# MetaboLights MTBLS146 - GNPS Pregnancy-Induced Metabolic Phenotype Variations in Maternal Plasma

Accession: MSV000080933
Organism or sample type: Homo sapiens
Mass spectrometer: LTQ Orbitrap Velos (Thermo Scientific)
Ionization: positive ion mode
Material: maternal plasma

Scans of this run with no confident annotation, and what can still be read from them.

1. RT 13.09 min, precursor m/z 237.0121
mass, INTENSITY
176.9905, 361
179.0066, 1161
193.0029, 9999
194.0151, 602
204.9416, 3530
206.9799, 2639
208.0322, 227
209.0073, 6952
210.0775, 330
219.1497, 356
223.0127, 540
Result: Reads as inorganic or metal-containing ion. This scan alone may not settle the call.

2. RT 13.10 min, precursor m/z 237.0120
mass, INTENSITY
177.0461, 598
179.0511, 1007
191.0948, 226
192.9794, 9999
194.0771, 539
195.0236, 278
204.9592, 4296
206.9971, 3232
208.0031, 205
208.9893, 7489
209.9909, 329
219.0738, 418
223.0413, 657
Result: Reads as inorganic or metal-containing ion. This scan alone may not settle the call.

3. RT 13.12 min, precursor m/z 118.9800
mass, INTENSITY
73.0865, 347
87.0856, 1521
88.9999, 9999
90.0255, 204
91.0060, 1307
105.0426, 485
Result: Reads as inorganic or metal-containing ion. This scan alone may not settle the call.

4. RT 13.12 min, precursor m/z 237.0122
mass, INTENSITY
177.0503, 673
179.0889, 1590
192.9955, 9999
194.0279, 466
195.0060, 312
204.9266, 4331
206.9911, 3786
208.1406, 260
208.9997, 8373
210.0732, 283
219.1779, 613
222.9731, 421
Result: Reads as inorganic or metal-containing ion. This scan alone may not settle the call.

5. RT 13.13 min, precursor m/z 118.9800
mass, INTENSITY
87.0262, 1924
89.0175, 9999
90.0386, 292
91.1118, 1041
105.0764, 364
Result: Reads as inorganic or metal-containing ion. This scan alone may not settle the call.

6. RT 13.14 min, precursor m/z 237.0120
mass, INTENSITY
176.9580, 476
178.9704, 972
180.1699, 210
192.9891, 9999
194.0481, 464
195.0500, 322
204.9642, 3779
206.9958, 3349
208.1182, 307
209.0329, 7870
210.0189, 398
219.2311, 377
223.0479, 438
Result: Reads as inorganic or metal-containing ion. This scan alone may not settle the call.

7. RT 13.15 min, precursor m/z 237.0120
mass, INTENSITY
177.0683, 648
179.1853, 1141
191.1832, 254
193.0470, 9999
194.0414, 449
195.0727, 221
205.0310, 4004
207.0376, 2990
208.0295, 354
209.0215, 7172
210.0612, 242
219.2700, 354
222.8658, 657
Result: Reads as inorganic or metal-containing ion. This scan alone may not settle the call.

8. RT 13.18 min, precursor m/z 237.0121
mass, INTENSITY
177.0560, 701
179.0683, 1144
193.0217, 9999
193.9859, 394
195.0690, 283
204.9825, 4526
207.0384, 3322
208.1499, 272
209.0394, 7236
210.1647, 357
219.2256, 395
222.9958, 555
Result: Reads as inorganic or metal-containing ion. This scan alone may not settle the call.
